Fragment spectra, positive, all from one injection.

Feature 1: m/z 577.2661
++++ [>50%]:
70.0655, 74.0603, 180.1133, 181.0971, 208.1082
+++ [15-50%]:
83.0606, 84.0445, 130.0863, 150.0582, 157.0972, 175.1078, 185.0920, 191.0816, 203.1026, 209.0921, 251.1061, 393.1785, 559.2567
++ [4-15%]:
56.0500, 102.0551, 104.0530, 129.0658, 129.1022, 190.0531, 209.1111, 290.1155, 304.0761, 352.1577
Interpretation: Ion C23H41N6O9S+, likely [M+H]+ of C23H40N6O9S; structure open. Confidence 0.85. Eluted at 1.2 min.
Possible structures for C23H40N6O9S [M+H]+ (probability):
  CSCCC(NC(=O)C(NC(=O)C(NC(=O)C1CCCN1C(=O)C(N)CCC(N)=O)C(C)O)C(C)O)C(=O)O (in silico) 15%
  not listed 85%

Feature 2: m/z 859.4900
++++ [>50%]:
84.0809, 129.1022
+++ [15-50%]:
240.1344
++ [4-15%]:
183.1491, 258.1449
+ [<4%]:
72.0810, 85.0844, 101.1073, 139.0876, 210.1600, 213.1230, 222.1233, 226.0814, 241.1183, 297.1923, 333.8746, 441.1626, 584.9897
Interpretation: By mass alone: 129.1022 C6H13N2O+, 84.0809 C5H10N+. Eluted at 1.2 min.

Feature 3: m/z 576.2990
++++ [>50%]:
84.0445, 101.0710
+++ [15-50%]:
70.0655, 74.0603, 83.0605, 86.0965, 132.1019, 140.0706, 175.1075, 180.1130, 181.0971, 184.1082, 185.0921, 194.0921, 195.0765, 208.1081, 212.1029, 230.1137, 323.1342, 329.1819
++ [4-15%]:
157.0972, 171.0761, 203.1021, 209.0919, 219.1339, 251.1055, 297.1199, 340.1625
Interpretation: By mass alone: 140.0706 C7H10NO2+, 132.1019 C6H14NO2+, 101.0710 C4H9N2O+, 84.0445 C4H6NO+, 74.0603 C3H8NO+. Eluted at 1.5 min.

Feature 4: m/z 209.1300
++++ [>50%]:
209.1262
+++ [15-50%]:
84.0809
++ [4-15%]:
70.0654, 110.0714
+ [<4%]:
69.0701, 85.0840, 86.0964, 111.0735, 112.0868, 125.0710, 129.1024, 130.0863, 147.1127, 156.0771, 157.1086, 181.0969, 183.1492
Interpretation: By mass alone: 130.0863 C6H12NO2+, 129.1024 C6H13N2O+, 86.0964 C5H12N+, 84.0809 C5H10N+, 70.0654 C4H8N+. Eluted at 1.2 min.

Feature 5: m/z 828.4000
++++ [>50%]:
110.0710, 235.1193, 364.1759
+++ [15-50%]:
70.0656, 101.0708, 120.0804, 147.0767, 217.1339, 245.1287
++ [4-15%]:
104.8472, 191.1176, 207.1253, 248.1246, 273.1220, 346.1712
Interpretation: By mass alone: 147.0767 C5H11N2O3+, 120.0804 C8H10N+, 110.0710 C5H8N3+, 101.0708 C4H9N2O+, 70.0656 C4H8N+. Eluted at 1.4 min.

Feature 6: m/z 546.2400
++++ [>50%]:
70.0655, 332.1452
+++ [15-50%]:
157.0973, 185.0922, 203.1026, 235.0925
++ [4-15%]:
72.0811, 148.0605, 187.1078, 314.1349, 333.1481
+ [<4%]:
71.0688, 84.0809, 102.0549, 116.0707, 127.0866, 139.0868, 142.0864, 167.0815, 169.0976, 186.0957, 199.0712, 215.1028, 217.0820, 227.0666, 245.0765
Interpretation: By mass alone: 157.0973 C7H13N2O2+, 72.0811 C4H10N+, 70.0655 C4H8N+. Eluted at 1.1 min.

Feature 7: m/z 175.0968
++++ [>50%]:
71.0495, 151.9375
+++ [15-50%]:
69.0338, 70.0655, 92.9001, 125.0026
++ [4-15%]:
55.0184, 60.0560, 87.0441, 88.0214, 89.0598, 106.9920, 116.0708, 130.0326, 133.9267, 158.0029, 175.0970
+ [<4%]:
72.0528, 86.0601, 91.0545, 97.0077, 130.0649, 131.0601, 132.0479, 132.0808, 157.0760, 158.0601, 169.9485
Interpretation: By mass alone: 89.0598 C4H9O2+, 71.0495 C4H7O+, 70.0655 C4H8N+, 69.0338 C4H5O+, 55.0184 C3H3O+. Eluted at 1.3 min.

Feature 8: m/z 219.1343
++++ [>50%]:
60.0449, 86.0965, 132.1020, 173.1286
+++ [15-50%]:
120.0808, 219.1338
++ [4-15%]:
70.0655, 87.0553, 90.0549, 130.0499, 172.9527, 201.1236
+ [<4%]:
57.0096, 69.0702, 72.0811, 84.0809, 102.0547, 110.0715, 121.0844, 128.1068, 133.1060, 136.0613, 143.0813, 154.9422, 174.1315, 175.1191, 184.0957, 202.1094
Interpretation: Peaks explained: 173.1286 C8H17N2O2+, 132.1020 C6H14NO2+, 120.0808 C8H10N+, 87.0553 C3H7N2O+, 86.0965 C5H12N+, 60.0449 C2H6NO+. Ion C9H19N2O4+, likely [M+H]+ of C9H18N2O4; structure open. Confidence 0.97. Eluted at 1.4 min.
Possible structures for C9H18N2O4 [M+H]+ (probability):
  Serylleucine, CC(C)CC(NC(=O)C(N)CO)C(=O)O 30%
  Ser-Ile, CCC(C)C(NC(=O)C(N)CO)C(=O)O 13%
  not listed 57%

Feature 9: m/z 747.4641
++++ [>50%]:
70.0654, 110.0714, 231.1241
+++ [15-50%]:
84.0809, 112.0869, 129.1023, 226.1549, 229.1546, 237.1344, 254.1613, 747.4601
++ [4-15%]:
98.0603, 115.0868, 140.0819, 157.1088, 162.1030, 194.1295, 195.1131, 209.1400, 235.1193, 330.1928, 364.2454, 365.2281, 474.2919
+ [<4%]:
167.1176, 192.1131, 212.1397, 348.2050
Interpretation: By mass alone: 129.1023 C6H13N2O+, 112.0869 C5H10N3+, 110.0714 C5H8N3+, 84.0809 C5H10N+, 70.0654 C4H8N+. Eluted at 1.1 min.

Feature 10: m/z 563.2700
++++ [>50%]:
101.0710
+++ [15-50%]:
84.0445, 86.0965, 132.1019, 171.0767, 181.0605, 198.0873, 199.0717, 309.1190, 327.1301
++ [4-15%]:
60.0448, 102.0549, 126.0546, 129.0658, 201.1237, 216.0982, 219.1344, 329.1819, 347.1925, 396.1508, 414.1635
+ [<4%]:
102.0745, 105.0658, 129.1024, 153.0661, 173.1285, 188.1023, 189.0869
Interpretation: By mass alone: 171.0767 C7H11N2O3+, 132.1019 C6H14NO2+, 101.0710 C4H9N2O+, 86.0965 C5H12N+, 84.0445 C4H6NO+. Eluted at 1.2 min.

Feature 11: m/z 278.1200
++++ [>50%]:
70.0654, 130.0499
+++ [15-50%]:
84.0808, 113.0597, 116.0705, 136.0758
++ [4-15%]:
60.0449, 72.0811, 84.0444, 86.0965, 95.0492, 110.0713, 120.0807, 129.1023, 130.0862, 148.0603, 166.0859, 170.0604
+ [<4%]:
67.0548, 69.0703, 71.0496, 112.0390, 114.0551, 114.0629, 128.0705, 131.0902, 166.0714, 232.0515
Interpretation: By mass alone: 136.0758 C8H10NO+, 116.0705 C5H10NO2+, 113.0597 C6H9O2+, 84.0808 C5H10N+, 70.0654 C4H8N+. Eluted at 1.3 min.

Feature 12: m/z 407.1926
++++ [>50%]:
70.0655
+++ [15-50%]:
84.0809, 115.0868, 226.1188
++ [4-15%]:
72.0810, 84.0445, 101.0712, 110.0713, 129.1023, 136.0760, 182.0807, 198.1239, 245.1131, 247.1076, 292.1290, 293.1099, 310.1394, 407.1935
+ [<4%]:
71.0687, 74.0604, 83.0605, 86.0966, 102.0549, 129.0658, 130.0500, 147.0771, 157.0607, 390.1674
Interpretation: [M+H]+ of C19H26N4O6; probably Pro-Gln-Tyr, NC(=O)CCC(NC(=O)C1CCCN1)C(=O)NC(Cc1ccc(O)cc1)C(=O)O or a near isomer. Confidence 0.73. Eluted at 1.1 min.
Possible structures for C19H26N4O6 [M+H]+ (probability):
  Pro-Gln-Tyr, NC(=O)CCC(NC(=O)C1CCCN1)C(=O)NC(Cc1ccc(O)cc1)C(=O)O 73%
  not listed 27%

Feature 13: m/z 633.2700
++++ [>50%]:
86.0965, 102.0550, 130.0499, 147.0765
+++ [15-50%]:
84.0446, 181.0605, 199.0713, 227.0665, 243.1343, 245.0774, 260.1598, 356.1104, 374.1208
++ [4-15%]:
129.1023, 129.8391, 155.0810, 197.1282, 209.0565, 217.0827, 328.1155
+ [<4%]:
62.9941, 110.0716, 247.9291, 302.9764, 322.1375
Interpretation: By mass alone: 147.0765 C5H11N2O3+, 130.0499 C5H8NO3+, 102.0550 C4H8NO2+, 86.0965 C5H12N+, 84.0446 C4H6NO+. Eluted at 1.3 min.

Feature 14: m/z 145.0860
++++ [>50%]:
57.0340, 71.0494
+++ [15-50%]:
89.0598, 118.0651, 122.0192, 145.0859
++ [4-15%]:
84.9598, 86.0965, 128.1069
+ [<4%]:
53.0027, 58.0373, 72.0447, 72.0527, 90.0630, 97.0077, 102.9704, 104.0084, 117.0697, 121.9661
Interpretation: By mass alone: 89.0598 C4H9O2+, 71.0494 C4H7O+, 57.0340 C3H5O+. Eluted at 1.5 min.

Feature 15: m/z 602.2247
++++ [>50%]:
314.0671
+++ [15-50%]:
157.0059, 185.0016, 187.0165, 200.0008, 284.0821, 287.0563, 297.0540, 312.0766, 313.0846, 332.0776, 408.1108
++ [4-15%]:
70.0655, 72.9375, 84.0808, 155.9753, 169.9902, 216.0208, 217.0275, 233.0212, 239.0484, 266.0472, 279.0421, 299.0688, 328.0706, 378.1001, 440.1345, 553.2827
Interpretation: By mass alone: 84.0808 C5H10N+, 70.0655 C4H8N+. Eluted at 1.1 min.

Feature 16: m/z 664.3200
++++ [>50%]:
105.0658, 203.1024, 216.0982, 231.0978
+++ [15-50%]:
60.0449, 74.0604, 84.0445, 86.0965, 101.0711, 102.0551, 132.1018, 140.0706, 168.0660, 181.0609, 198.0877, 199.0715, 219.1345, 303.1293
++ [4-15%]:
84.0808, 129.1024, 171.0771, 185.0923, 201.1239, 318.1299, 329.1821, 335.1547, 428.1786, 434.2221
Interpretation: By mass alone: 105.0658 C3H9N2O2+, 101.0711 C4H9N2O+, 86.0965 C5H12N+, 84.0445 C4H6NO+, 60.0449 C2H6NO+. Eluted at 1.5 min.

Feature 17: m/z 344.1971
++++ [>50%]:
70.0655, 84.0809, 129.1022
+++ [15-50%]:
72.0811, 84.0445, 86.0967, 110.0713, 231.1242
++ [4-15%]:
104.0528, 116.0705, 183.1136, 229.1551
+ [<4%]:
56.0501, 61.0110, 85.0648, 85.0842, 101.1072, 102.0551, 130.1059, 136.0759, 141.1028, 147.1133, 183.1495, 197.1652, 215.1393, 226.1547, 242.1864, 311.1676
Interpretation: Ranked ion formulas (unconfirmed): C19H26N3O3+ (86% of fragment height). The first would be C19H25N3O3 as [M+H]+. By mass alone: 129.1022 C6H13N2O+, 86.0967 C5H12N+, 84.0809 C5H10N+, 72.0811 C4H10N+, 70.0655 C4H8N+. Eluted at 1.2 min.

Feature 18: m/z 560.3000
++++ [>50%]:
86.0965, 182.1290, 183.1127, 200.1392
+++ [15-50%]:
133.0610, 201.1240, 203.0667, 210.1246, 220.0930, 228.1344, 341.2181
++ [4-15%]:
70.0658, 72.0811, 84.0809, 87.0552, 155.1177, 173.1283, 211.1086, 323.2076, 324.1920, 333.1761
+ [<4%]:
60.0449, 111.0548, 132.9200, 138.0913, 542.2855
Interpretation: Ranked ion formulas (unconfirmed): C26H46N3O8S+ (100% of fragment height). The first would be C26H45N3O8S as [M+H]+. By mass alone: 86.0965 C5H12N+, 84.0809 C5H10N+, 72.0811 C4H10N+. Eluted at 1.1 min.

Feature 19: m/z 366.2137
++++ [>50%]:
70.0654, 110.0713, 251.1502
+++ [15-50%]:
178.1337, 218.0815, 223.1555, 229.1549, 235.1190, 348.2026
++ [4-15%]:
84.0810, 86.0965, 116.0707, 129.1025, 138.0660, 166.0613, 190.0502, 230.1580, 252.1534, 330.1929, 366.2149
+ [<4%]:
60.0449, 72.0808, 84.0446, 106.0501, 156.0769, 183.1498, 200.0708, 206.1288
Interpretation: Tentatively CC(C)CC(N)C(=O)NC(Cc1cnc[nH]1)C(=O)N1CCCC1C(=O)O or a related isomer (C17H27N5O4, [M+H]+). Confidence 0.52. Eluted at 1.1 min.

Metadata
Organism: Escherichia coli
MS platform: Q Exactive
Study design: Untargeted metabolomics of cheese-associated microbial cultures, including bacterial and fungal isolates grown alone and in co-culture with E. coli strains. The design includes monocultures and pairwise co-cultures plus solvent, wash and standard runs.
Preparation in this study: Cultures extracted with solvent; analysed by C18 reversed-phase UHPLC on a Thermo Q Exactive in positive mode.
Method: C18 RP-UHPLC positive, Q Exactive
Project: cheese cultures - Jan 2018
